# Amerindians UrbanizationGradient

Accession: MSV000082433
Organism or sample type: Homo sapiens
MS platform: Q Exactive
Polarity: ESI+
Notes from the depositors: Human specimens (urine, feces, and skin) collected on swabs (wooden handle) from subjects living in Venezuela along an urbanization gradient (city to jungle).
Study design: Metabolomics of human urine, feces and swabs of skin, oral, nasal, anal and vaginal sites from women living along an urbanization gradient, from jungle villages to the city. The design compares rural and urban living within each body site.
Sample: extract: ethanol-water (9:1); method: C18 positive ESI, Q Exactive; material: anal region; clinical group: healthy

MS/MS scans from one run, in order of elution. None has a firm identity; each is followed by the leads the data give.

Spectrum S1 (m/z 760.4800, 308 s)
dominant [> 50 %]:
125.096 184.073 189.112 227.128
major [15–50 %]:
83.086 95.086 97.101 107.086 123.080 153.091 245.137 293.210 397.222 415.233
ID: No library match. Formula: undetermined. Fragments with one fitting formula: 107.086 C8H11+, 97.101 C7H13+, 95.086 C7H11+, 83.086 C6H11+.

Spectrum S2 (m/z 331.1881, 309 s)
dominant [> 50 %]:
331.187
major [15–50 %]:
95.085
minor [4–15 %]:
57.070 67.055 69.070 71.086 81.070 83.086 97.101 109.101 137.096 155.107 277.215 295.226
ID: Tentative composition C18H28NaO4+. Confidence 0.77.
Assigned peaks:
- 331.187 C18H28NaO4+ precursor
- 155.107 C9H15O2+
- 137.096 C9H13O+
- 109.101 C8H13+
- 97.101 C7H13+
- 95.085 C7H11+
- 83.086 C6H11+
- 81.070 C6H9+
- 71.086 C5H11+
- 69.070 C5H9+
- 67.055 C5H7+
- 57.070 C4H9+

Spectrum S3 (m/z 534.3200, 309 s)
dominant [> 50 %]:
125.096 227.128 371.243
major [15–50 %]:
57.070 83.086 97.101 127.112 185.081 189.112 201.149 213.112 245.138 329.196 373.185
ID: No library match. Candidate ion formulas, none certain: C26H49NO8P+, score 0.36. Fragments with one fitting formula: 97.101 C7H13+, 83.086 C6H11+, 57.070 C4H9+.

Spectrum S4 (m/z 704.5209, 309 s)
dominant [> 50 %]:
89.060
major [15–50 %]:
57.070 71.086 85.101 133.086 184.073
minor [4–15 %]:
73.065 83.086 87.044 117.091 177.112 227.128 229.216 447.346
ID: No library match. Candidate ion formulas, none certain: C38H75NO8P+, score 0.70. The first would be C38H74NO8P as [M+H]+. Assuming C38H75NO8P+: assigned ions: 229.216 C14H29O2+, 227.128 C12H19O4+, 184.073 C5H15NO4P+, 117.091 C6H13O2+, 87.044 C4H7O2+, 85.101 C6H13+, 83.086 C6H11+, 73.065 C4H9O+, 71.086 C5H11+, 57.070 C4H9+.

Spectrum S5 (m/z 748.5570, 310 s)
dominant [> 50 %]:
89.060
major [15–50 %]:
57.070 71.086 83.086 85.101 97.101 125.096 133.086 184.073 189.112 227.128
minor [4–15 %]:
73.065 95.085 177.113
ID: Tentative composition C38H79NNaO11+. Another ion of the same compound would help confirm this. Confidence 0.54.
Assigned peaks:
- 227.128 C12H19O4+
- 189.112 C9H17O4+
- 97.101 C7H13+
- 95.085 C7H11+
- 85.101 C6H13+
- 83.086 C6H11+
- 73.065 C4H9O+
- 71.086 C5H11+
- 57.070 C4H9+

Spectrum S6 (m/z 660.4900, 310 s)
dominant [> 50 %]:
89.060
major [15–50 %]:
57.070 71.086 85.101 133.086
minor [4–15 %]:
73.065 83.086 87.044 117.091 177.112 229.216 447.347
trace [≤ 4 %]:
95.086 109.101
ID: Tentatively CCCCCCCCCCOCCOCCOCCOCCOCCOCCOCCOCCOCCOCCOCCO or a related isomer (C32H66O12, [M+NH4]+). Class: Organooxygen compounds. Confidence 0.60.
Possible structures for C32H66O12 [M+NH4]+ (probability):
- CCCCCCCCCCOCCOCCOCCOCCOCCOCCOCCOCCOCCOCCOCCO (0.60)
- other (0.40)
Assigned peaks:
- 229.216 C14H29O2+
- 177.112 C8H17O4+
- 117.091 C6H13O2+
- 89.060 C4H9O2+
- 87.044 C4H7O2+
- 85.101 C6H13+
- 83.086 C6H11+
- 73.065 C4H9O+
- 71.086 C5H11+
- 57.070 C4H9+

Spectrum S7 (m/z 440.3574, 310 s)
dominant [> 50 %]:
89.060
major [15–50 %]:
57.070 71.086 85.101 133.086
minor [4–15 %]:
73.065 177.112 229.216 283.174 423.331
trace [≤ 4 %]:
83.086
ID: Tentatively CCCCCCCCCCOCCOCCOCCOCCOCCOCCO or a related isomer (C22H46O7, [M+NH4]+). Class: Organooxygen compounds. Confidence 0.64.
Possible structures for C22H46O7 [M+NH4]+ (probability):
- CCCCCCCCCCOCCOCCOCCOCCOCCOCCO (0.64)
- CC(C)CCCCCCCOCCOCCOCCOCCOCCOCCO (0.06)
- other (0.30)
Assigned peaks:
- 423.331 C22H47O7+ (NH3 lost)
- 283.174 C12H27O7+
- 229.216 C14H29O2+
- 177.112 C8H17O4+
- 89.060 C4H9O2+
- 85.101 C6H13+
- 73.065 C4H9O+
- 71.086 C5H11+
- 57.070 C4H9+

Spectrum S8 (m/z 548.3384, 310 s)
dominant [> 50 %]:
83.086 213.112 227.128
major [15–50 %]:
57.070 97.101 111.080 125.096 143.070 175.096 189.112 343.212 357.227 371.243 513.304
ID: Tentatively CCCCCCCC(=O)OCC(COC(=O)CCC(=O)OC(C)CC(=O)O)OC(=O)CCCCCCC or a related isomer (C27H46O10, [M+NH4]+). Confidence 0.51.
Assigned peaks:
- 513.304 C27H45O9+ (H2O + NH3 lost)
- 371.243 C20H35O6+
- 357.227 C19H33O6+
- 343.212 C18H31O6+
- 227.128 C12H19O4+
- 213.112 C11H17O4+
- 189.112 C9H17O4+
- 175.096 C8H15O4+
- 143.070 C7H11O3+
- 111.080 C7H11O+
- 97.101 C7H13+
- 83.086 C6H11+
- 57.070 C4H9+

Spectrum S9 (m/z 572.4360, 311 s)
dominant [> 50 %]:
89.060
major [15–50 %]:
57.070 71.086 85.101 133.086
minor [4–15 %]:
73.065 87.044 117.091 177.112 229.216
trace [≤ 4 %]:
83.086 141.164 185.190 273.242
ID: Tentatively CCCCCCCCCCOCCOCCOCCOCCOCCOCCOCCOCCOCCO or a related isomer (C28H58O10, [M+NH4]+). Class: Organooxygen compounds. Confidence 0.54.
Possible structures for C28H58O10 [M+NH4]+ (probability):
- CCCCCCCCCCOCCOCCOCCOCCOCCOCCOCCOCCOCCO (0.54)
- CC(C)CCCCCCCOCCOCCOCCOCCOCCOCCOCCOCCOCCO (0.04)
- other (0.42)
Assigned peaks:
- 229.216 C14H29O2+
- 177.112 C8H17O4+
- 117.091 C6H13O2+
- 89.060 C4H9O2+
- 87.044 C4H7O2+
- 85.101 C6H13+
- 73.065 C4H9O+
- 71.086 C5H11+
- 57.070 C4H9+

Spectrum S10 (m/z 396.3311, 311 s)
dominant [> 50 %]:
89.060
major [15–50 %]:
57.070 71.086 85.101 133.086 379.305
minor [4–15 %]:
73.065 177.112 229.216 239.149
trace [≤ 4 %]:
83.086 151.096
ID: Tentatively 2-[2-[2-[2-(2-decoxyethoxy)ethoxy]ethoxy]ethoxy]ethanol, CCCCCCCCCCOCCOCCOCCOCCOCCO or a related isomer (C20H42O6, [M+NH4]+). Class: Organooxygen compounds. Confidence 0.53.
Possible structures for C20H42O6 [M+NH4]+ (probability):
- 2-[2-[2-[2-(2-decoxyethoxy)ethoxy]ethoxy]ethoxy]ethanol, CCCCCCCCCCOCCOCCOCCOCCOCCO (0.53)
- CCCCC(C)CCCCOCCOCCOCCOCCOCCO (0.06)
- CCCCCCC(C)CCOCCOCCOCCOCCOCCO (0.05)
- CC(C)CCCCCCCOCCOCCOCCOCCOCCO (0.04)
- CCCCCC(C)CCCOCCOCCOCCOCCOCCO (0.04)
- other (0.28)
Assigned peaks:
- 379.305 C20H43O6+ (NH3 lost)
- 239.149 C10H23O6+
- 177.112 C8H17O4+
- 89.060 C4H9O2+
- 85.101 C6H13+
- 73.065 C4H9O+
- 71.086 C5H11+
- 57.070 C4H9+

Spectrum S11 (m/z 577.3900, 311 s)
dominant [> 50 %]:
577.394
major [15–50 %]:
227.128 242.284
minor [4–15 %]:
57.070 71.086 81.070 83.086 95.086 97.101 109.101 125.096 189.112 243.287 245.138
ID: C28H58NaO10+; most likely C28H58O10 as [M+Na]+. No structure assigned. Another ion of the same compound would help confirm this. Confidence 0.71.
Assigned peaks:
- 577.394 C28H58NaO10+ precursor
- 245.138 C12H21O5+
- 227.128 C12H19O4+
- 189.112 C9H17O4+
- 109.101 C8H13+
- 97.101 C7H13+
- 95.086 C7H11+
- 83.086 C6H11+
- 81.070 C6H9+
- 71.086 C5H11+
- 57.070 C4H9+

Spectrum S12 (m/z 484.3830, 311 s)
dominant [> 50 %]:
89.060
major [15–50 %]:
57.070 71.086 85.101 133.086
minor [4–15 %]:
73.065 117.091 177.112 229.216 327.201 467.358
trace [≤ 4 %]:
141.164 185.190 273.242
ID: Tentatively CCCCCCCCCCOCCOCCOCCOCCOCCOCCOCCO or a related isomer (C24H50O8, [M+NH4]+). Class: Organooxygen compounds. Confidence 0.68.
Possible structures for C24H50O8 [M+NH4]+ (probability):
- CCCCCCCCCCOCCOCCOCCOCCOCCOCCOCCO (0.68)
- other (0.32)
Assigned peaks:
- 467.358 C24H51O8+ (NH3 lost)
- 327.201 C14H31O8+
- 229.216 C14H29O2+
- 177.112 C8H17O4+
- 117.091 C6H13O2+
- 89.060 C4H9O2+
- 85.101 C6H13+
- 73.065 C4H9O+
- 71.086 C5H11+
- 57.070 C4H9+

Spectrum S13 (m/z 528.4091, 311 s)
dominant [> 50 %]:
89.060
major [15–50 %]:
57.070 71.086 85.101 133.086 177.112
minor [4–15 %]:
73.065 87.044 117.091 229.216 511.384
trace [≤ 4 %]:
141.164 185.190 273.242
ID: [M+NH4]+ of C26H54O9; probably CCCCCCCCCCOCCOCCOCCOCCOCCOCCOCCOCCO or a near isomer. Confidence 0.71.
Possible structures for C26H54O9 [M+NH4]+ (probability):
- CCCCCCCCCCOCCOCCOCCOCCOCCOCCOCCOCCO (0.71)
- other (0.29)
Assigned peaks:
- 511.384 C26H55O9+ (NH3 lost)
- 229.216 C14H29O2+
- 177.112 C8H17O4+
- 117.091 C6H13O2+
- 89.060 C4H9O2+
- 87.044 C4H7O2+
- 85.101 C6H13+
- 73.065 C4H9O+
- 71.086 C5H11+
- 57.070 C4H9+

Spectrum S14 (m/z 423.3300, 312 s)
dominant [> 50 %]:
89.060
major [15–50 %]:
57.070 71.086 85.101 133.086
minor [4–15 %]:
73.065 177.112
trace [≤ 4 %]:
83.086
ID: Tentatively CCCCCCCCCCOCCOCCOCCOCCOCCOCCO or a related isomer (C22H46O7, [M+H]+). Class: Organooxygen compounds. Confidence 0.60.
Possible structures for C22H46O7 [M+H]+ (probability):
- CCCCCCCCCCOCCOCCOCCOCCOCCOCCO (0.60)
- other (0.40)
Assigned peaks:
- 177.112 C8H17O4+
- 89.060 C4H9O2+
- 85.101 C6H13+
- 73.065 C4H9O+
- 71.086 C5H11+
- 57.070 C4H9+

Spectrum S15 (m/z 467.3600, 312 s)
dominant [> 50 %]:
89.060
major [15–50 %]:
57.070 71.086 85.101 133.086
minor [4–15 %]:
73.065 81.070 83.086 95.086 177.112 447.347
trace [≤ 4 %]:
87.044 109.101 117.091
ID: Tentatively CCCCCCCCCCOCCOCCOCCOCCOCCOCCOCCO or a related isomer (C24H50O8, [M+H]+). Class: Organooxygen compounds. Confidence 0.54.
Possible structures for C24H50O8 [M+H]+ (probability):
- CCCCCCCCCCOCCOCCOCCOCCOCCOCCOCCO (0.54)
- other (0.46)
Assigned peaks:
- 177.112 C8H17O4+
- 95.086 C7H11+
- 89.060 C4H9O2+
- 85.101 C6H13+
- 83.086 C6H11+
- 81.070 C6H9+
- 73.065 C4H9O+
- 71.086 C5H11+
- 57.070 C4H9+

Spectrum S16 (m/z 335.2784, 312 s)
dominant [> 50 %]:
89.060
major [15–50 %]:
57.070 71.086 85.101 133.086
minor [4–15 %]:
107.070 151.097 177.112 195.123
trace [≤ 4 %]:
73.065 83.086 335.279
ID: Tentatively 2-[2-[2-(2-decoxyethoxy)ethoxy]ethoxy]ethanol, CCCCCCCCCCOCCOCCOCCOCCO or a related isomer (C18H38O5, [M+H]+). Class: Organooxygen compounds. Confidence 0.70.
Possible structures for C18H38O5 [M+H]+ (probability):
- 2-[2-[2-(2-decoxyethoxy)ethoxy]ethoxy]ethanol, CCCCCCCCCCOCCOCCOCCOCCO (0.70)
- other (0.30)
Assigned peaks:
- 335.279 C18H39O5+ precursor
- 195.123 C8H19O5+
- 151.097 C6H15O4+
- 107.070 C4H11O3+
- 85.101 C6H13+
- 71.086 C5H11+
- 57.070 C4H9+

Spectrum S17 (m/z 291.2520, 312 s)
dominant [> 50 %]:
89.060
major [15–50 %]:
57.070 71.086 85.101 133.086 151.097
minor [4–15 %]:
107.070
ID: Tentatively 2-[2-(2-decoxyethoxy)ethoxy]ethanol, CCCCCCCCCCOCCOCCOCCO or a related isomer (C16H34O4, [M+H]+). Class: Organooxygen compounds. Confidence 0.54.
Possible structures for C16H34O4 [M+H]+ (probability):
- 2-[2-(2-decoxyethoxy)ethoxy]ethanol, CCCCCCCCCCOCCOCCOCCO (0.54)
- 2-[2-(2-decan-2-yloxyethoxy)ethoxy]ethanol, CCCCCCCCC(C)OCCOCCOCCO (0.04)
- other (0.42)
Assigned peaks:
- 151.097 C6H15O4+
- 107.070 C4H11O3+
- 85.101 C6H13+
- 71.086 C5H11+
- 57.070 C4H9+

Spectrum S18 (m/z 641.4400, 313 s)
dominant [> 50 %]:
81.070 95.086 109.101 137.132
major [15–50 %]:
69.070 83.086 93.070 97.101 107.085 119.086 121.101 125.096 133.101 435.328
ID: Tentative composition C39H61O7+. Another ion of the same compound would help confirm this. Confidence 0.88.
Assigned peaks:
- 435.328 C30H43O2+
- 137.132 C10H17+
- 119.086 C9H11+
- 109.101 C8H13+
- 107.085 C8H11+
- 97.101 C7H13+
- 95.086 C7H11+
- 93.070 C7H9+
- 83.086 C6H11+
- 81.070 C6H9+
- 69.070 C5H9+

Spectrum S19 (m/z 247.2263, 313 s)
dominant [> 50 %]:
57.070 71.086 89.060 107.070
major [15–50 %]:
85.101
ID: Tentatively 2-(2-decoxyethoxy)ethanol, CCCCCCCCCCOCCOCCO or a related isomer (C14H30O3, [M+H]+). Class: Organooxygen compounds. Confidence 0.69.
Possible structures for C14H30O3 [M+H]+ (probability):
- 2-(2-decoxyethoxy)ethanol, CCCCCCCCCCOCCOCCO (0.69)
- other (0.31)
Assigned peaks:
- 107.070 C4H11O3+
- 85.101 C6H13+
- 71.086 C5H11+
- 57.070 C4H9+

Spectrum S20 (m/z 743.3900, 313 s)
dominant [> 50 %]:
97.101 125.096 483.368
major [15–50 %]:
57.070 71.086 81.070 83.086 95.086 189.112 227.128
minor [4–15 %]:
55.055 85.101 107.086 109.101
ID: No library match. Formula: undetermined. Fragments with one fitting formula: 109.101 C8H13+, 107.086 C8H11+, 97.101 C7H13+, 95.086 C7H11+, 85.101 C6H13+, 83.086 C6H11+, 81.070 C6H9+, 71.086 C5H11+, 57.070 C4H9+, 55.055 C4H7+.

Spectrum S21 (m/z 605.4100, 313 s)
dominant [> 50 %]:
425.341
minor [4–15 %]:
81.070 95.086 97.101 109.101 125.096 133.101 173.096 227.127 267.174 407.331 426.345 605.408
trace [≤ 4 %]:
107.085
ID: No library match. Formula: undetermined. Fragments with one fitting formula: 81.070 C6H9+.

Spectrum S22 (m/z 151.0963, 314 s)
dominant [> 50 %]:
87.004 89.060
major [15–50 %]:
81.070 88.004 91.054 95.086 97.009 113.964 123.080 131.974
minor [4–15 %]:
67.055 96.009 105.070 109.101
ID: C6H15O4+; most likely C6H14O4 as [M+H]+. No structure assigned. Some main peaks are unassigned, so the spectrum may be mixed.

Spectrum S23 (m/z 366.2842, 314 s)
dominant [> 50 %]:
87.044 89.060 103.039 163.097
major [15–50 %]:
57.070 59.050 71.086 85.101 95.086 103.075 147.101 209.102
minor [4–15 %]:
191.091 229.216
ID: Tentatively 2-[2-[2-(2-decoxyethoxy)ethoxy]ethoxy]acetic acid, CCCCCCCCCCOCCOCCOCCOCC(=O)O or a related isomer (C18H36O6, [M+NH4]+). Confidence 0.51.
Possible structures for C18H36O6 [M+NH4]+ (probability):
- 2-[2-[2-(2-decoxyethoxy)ethoxy]ethoxy]acetic acid, CCCCCCCCCCOCCOCCOCCOCC(=O)O (0.38)
- other (0.62)
Assigned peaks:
- 229.216 C14H29O2+
- 209.102 C8H17O6+
- 191.091 C8H15O5+
- 163.097 C7H15O4+
- 147.101 C7H15O3+
- 103.075 C5H11O2+
- 103.039 C4H7O3+
- 95.086 C7H11+
- 89.060 C4H9O2+
- 87.044 C4H7O2+
- 85.101 C6H13+
- 71.086 C5H11+
- 59.050 C3H7O+
- 57.070 C4H9+

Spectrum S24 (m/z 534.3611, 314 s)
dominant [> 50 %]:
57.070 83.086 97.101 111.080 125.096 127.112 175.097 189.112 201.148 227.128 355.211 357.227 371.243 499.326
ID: C27H52NO9+; most likely C27H48O9 as [M+NH4]+. No structure assigned. A better scan would help confirm this. Confidence 0.84.
Assigned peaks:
- 499.326 C27H47O8+ (H2O + NH3 lost)
- 371.243 C20H35O6+
- 357.227 C19H33O6+
- 227.128 C12H19O4+
- 201.148 C11H21O3+
- 189.112 C9H17O4+
- 175.097 C8H15O4+
- 127.112 C8H15O+
- 111.080 C7H11O+
- 97.101 C7H13+
- 83.086 C6H11+
- 57.070 C4H9+

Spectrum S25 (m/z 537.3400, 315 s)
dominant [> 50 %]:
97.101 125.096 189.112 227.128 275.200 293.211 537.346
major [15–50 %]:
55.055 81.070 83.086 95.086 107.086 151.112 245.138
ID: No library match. Candidate ion formulas, none certain: C30H49O8+, score 0.71; C28H50NaO8+, score 0.12; C25H49N2O10+, score 0.10. The first would be C30H48O8 as [M+H]+. Assuming C30H49O8+: fragments: 293.211 C18H29O3+, 275.200 C18H27O2+, 245.138 C12H21O5+, 227.128 C12H19O4+, 189.112 C9H17O4+, 151.112 C10H15O+, 107.086 C8H11+, 97.101 C7H13+, 95.086 C7H11+, 83.086 C6H11+, 81.070 C6H9+, 55.055 C4H7+.

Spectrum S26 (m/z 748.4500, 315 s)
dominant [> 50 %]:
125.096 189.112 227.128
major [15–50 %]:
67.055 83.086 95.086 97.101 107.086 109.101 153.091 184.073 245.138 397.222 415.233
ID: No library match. Formula: undetermined. Fragments with one fitting formula: 109.101 C8H13+, 107.086 C8H11+, 97.101 C7H13+, 95.086 C7H11+, 83.086 C6H11+, 67.055 C5H7+.

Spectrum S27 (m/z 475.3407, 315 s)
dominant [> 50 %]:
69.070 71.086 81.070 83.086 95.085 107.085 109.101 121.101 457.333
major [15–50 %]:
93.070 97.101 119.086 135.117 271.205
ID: Tentative composition C29H47O5+. Class: Prenol lipids. A better scan would help confirm this. Confidence 0.88.
Assigned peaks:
- 457.333 C29H45O4+ (H2O lost)
- 271.205 C19H27O+
- 135.117 C10H15+
- 119.086 C9H11+
- 109.101 C8H13+
- 107.085 C8H11+
- 97.101 C7H13+
- 95.085 C7H11+
- 93.070 C7H9+
- 83.086 C6H11+
- 81.070 C6H9+
- 71.086 C5H11+
- 69.070 C5H9+

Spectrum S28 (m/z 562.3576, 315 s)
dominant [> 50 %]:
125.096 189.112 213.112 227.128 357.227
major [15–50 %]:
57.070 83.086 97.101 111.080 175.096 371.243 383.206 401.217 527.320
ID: Tentative composition C28H52NO10+.
Assigned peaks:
- 527.320 C28H47O9+ (H2O + NH3 lost)
- 401.217 C20H33O8+
- 371.243 C20H35O6+
- 357.227 C19H33O6+
- 227.128 C12H19O4+
- 213.112 C11H17O4+
- 189.112 C9H17O4+
- 175.096 C8H15O4+
- 111.080 C7H11O+
- 97.101 C7H13+
- 83.086 C6H11+
- 57.070 C4H9+

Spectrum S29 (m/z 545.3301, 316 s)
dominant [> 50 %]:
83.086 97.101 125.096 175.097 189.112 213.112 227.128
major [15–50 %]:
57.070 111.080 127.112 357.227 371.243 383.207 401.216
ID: Tentative composition C28H49O10+.
Assigned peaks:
- 401.216 C20H33O8+
- 383.207 C20H31O7+
- 371.243 C20H35O6+
- 357.227 C19H33O6+
- 227.128 C12H19O4+
- 213.112 C11H17O4+
- 189.112 C9H17O4+
- 175.097 C8H15O4+
- 127.112 C8H15O+
- 111.080 C7H11O+
- 97.101 C7H13+
- 83.086 C6H11+
- 57.070 C4H9+
